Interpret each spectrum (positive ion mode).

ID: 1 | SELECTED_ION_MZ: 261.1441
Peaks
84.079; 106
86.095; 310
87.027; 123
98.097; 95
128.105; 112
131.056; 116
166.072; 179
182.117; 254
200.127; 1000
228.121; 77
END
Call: Best ion formula, uncertain: C11H21N2O5+. It comes off at 0.4 min.
Assigned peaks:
84.079 C5H10N+ (loss of C6H11NO5)
86.095 C5H12N+ (loss of C6H9NO5)
98.097 C6H12N+ (loss of C5H9NO5)
128.105 C7H14NO+ (loss of C4H7NO4)
182.117 C10H16NO2+ (loss of CH5NO3)
200.127 C10H18NO3+ (loss of CH3NO2)

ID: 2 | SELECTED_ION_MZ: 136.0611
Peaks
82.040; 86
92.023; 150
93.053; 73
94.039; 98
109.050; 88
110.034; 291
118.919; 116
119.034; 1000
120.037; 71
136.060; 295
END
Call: Best ion formula, uncertain: C4H10NO4+. It comes off at 0.3 min.
Assigned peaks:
93.053 C3H9O3+ (loss of HNCO)
109.050 C3H9O4+ (loss of HCN)
119.034 C4H7O4+ (loss of NH3)
136.060 C4H10NO4+ (precursor)

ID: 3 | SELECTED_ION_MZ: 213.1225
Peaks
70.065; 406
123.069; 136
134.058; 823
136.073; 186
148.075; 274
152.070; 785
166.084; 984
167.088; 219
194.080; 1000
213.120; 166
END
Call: Best ion formula, uncertain: C10H17N2O3+. It comes off at 0.4 min.
Assigned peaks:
70.065 C4H8N+ (loss of C6H9NO3)
134.058 C8H8NO+ (loss of C2H9NO2)
136.073 C8H10NO+ (loss of C2H7NO2)
148.075 C9H10NO+ (loss of CH7NO2)
152.070 C8H10NO2+ (loss of C2H7NO)
166.084 C9H12NO2+ (loss of CH5NO)
213.120 C10H17N2O3+ (precursor)

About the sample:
Sample origin: Ceratotherium simum simum
Acquired on: maXis
Preparation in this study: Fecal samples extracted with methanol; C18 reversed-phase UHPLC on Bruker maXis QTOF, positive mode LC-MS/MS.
This injection: material: feces; method: C18 UHPLC, Bruker maXis QTOF, positive mode; extract: methanol
Study: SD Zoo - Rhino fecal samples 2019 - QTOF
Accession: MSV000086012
